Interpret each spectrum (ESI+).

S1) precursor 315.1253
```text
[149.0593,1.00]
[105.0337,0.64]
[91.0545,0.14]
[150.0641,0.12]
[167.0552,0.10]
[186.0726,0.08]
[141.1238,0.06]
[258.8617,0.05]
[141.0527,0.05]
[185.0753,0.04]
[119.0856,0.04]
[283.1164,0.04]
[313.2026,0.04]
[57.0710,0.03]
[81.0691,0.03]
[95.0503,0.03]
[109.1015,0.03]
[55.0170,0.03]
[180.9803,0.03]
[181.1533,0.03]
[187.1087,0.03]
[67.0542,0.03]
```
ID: Likely Diethylene glycol dibenzoate, O=C(OCCOCCOC(=O)c1ccccc1)c1ccccc1 or a close isomer (C18H18O5, [M+H]+). Confidence 0.75. Retention 7.6 min.
Candidates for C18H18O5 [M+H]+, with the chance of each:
Diethylene glycol dibenzoate, O=C(OCCOCCOC(=O)c1ccccc1)c1ccccc1, p=43%
2-[2-(2-benzoyloxyethoxy)ethyl]benzoic acid, O=C(OCCOCCc1ccccc1C(=O)O)c1ccccc1, p=7%
not listed, p=50%
Peak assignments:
149.0593: C9H9O2+
119.0856: C9H11+
105.0337: C7H5O+
91.0545: C7H7+

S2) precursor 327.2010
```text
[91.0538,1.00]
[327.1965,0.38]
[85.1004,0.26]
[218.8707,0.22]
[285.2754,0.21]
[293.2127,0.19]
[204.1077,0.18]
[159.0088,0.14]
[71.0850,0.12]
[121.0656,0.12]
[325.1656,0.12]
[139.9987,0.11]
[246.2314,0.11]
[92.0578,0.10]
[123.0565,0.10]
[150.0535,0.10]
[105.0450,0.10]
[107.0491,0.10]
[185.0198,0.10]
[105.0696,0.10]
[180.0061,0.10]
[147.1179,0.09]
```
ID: Low-mass fragments fit 105.0696 C8H9+, 91.0538 C7H7+, 85.1004 C6H13+, 71.0850 C5H11+. No formula scored well. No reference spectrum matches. Retention 8.1 min.

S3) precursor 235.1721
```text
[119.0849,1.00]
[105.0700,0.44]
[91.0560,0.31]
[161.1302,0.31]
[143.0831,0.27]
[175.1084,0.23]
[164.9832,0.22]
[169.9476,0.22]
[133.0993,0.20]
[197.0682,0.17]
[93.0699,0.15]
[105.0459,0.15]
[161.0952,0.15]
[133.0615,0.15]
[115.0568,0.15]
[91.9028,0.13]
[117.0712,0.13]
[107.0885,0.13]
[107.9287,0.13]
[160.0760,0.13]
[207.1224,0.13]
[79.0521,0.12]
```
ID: The ion is C15H23O2+. Some main peaks are unassigned, so the spectrum may be mixed. Retention 7.9 min.

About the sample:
MS platform: Xevo G2 Q-Tof
Treatment: alanine
Run type: medium control
Data set: Stachybotrys at
Repository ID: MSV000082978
